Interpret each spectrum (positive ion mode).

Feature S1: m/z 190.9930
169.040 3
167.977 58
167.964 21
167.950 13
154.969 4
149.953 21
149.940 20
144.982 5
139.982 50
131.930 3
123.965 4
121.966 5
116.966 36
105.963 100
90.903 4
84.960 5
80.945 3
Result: Likely inorganic or metal-containing ion. Estimated probability 0.80. Observed at 0.2 min.

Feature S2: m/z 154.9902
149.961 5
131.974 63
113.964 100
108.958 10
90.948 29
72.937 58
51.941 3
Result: Likely inorganic or metal-containing ion. Estimated probability 0.80. Observed at 0.2 min.

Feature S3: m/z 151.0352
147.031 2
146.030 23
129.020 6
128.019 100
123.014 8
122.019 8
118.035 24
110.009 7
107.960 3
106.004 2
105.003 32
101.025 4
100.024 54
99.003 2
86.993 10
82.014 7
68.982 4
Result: Probably not a sample metabolite as such: magnesium adduct ion, MgC5H7N2O2+. Estimated probability 0.79. Observed at 0.2 min.

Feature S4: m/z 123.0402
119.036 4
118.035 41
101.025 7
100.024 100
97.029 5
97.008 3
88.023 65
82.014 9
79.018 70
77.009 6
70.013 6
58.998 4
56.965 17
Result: Probably not a sample metabolite as such: magnesium adduct ion, MgC4H7N2O+. This scan alone may not settle the call. Estimated probability 0.85. Observed at 0.2 min.

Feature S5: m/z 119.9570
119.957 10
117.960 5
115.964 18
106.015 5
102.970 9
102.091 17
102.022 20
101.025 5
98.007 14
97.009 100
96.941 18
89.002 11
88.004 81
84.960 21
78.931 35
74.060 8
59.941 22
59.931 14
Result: No annotation. Observed at 0.2 min.

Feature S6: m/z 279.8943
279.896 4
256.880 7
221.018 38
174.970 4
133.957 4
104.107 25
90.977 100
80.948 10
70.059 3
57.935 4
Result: Likely inorganic or metal-containing ion. This scan alone may not settle the call. Estimated probability 0.78. Observed at 0.2 min.

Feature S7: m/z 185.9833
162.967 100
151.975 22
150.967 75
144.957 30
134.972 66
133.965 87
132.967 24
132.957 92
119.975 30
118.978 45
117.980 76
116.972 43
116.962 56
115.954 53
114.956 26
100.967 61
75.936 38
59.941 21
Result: Likely inorganic or metal-containing ion. Estimated probability 0.80. Observed at 0.2 min.

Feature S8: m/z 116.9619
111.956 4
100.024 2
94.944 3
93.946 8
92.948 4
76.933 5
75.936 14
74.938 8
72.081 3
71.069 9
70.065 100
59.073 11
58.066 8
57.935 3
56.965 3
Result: Likely inorganic or metal-containing ion. This scan alone may not settle the call. Estimated probability 0.78. Observed at 0.2 min.

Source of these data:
Sample origin: Homo sapiens
Instrument: Q Exactive
Sample metadata: material: serum (NIST SRM 1950); method: Kinetex 1.7 um C18; extract: 80% ethanol; dose: dilution factor 625
Study: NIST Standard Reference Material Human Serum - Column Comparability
